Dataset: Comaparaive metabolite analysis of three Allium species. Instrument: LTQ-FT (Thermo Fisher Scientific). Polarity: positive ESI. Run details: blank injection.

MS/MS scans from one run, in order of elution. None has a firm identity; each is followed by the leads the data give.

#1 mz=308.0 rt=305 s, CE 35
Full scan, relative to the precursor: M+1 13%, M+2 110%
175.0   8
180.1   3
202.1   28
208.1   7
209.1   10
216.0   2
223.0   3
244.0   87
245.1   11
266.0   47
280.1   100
Likely inorganic or metal-containing ion. A better scan would help confirm this. Confidence 0.78.

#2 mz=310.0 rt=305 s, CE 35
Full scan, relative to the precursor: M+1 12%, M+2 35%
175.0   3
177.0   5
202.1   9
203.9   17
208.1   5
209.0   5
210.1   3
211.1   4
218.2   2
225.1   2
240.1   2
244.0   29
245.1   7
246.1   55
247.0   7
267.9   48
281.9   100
Likely inorganic or metal-containing ion. A better scan would help confirm this. Confidence 0.78.

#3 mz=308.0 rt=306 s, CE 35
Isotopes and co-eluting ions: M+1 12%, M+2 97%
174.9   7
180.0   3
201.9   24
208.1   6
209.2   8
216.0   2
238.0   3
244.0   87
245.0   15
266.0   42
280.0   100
Likely inorganic or metal-containing ion. A better scan would help confirm this. Confidence 0.78.

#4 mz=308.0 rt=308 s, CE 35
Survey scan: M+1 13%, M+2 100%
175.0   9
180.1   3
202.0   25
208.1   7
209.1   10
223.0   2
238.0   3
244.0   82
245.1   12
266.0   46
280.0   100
Likely inorganic or metal-containing ion. A better scan would help confirm this. Confidence 0.78.

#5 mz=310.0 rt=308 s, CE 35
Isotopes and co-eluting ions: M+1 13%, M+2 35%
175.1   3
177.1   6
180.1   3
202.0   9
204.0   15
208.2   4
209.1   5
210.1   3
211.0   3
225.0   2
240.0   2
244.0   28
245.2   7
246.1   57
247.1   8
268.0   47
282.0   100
Likely inorganic or metal-containing ion. A better scan would help confirm this. Confidence 0.78.

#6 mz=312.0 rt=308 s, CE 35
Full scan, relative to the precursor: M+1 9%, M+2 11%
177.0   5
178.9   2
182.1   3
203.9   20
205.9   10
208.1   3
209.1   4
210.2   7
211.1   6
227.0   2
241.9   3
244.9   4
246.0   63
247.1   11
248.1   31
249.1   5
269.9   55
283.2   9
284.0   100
Likely inorganic or metal-containing ion. A better scan would help confirm this. Confidence 0.78.

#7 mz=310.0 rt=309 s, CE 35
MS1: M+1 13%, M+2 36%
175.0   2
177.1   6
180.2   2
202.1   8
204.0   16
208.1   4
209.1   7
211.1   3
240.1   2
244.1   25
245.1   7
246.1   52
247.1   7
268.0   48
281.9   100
Likely inorganic or metal-containing ion. Confidence 0.80.

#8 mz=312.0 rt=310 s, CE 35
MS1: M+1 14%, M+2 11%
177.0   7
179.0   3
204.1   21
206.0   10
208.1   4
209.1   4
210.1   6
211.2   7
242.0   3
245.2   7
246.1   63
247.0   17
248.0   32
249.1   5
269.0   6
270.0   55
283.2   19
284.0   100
Likely inorganic or metal-containing ion. A better scan would help confirm this. Confidence 0.78.

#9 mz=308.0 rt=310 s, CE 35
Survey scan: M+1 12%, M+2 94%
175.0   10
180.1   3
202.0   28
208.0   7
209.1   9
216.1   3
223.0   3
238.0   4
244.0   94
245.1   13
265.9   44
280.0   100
Likely inorganic or metal-containing ion. A better scan would help confirm this. Confidence 0.78.

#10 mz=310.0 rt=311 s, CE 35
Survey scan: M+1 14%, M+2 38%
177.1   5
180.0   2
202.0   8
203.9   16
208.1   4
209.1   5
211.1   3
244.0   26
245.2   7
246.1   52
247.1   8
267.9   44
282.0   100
Likely inorganic or metal-containing ion. A better scan would help confirm this. Confidence 0.78.

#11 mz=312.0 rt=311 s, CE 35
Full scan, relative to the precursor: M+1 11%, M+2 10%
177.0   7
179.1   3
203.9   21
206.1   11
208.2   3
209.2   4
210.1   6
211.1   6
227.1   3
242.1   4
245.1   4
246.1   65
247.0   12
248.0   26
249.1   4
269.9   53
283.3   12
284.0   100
Likely inorganic or metal-containing ion. A better scan would help confirm this. Confidence 0.78.

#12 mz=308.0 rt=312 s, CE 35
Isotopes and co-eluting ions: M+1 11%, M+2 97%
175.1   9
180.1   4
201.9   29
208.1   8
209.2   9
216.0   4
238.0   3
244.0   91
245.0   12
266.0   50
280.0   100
Likely inorganic or metal-containing ion. A better scan would help confirm this. Confidence 0.78.

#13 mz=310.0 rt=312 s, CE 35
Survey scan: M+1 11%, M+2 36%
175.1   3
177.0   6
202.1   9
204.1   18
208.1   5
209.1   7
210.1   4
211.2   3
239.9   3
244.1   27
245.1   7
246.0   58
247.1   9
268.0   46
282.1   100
Likely inorganic or metal-containing ion. A better scan would help confirm this. Confidence 0.78.

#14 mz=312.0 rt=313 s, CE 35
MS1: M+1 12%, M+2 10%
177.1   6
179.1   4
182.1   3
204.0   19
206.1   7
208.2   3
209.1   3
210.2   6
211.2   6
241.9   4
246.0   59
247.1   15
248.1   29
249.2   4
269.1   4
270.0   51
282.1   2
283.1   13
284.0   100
Likely inorganic or metal-containing ion. A better scan would help confirm this. Confidence 0.78.

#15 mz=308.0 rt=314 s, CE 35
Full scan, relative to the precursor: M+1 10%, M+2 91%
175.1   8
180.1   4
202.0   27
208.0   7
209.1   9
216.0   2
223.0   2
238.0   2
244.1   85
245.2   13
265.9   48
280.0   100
Likely inorganic or metal-containing ion. A better scan would help confirm this. Confidence 0.78.

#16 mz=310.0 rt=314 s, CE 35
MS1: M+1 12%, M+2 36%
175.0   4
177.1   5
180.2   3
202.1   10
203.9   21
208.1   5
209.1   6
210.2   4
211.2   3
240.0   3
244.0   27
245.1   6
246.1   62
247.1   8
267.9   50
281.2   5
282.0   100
Likely inorganic or metal-containing ion. A better scan would help confirm this. Confidence 0.78.

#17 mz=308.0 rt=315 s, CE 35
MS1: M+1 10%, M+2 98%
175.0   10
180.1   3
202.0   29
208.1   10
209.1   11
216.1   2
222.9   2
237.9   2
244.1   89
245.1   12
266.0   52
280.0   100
Likely inorganic or metal-containing ion. A better scan would help confirm this. Confidence 0.78.

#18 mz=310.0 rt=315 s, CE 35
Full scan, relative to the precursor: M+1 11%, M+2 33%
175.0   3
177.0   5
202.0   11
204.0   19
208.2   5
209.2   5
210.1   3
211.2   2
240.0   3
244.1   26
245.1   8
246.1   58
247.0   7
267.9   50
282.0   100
Likely inorganic or metal-containing ion. A better scan would help confirm this. Confidence 0.78.

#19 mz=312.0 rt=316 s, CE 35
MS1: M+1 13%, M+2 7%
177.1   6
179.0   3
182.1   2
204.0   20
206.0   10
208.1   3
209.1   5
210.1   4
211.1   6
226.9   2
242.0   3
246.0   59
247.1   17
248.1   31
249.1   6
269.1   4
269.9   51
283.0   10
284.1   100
Likely inorganic or metal-containing ion. A better scan would help confirm this. Confidence 0.78.
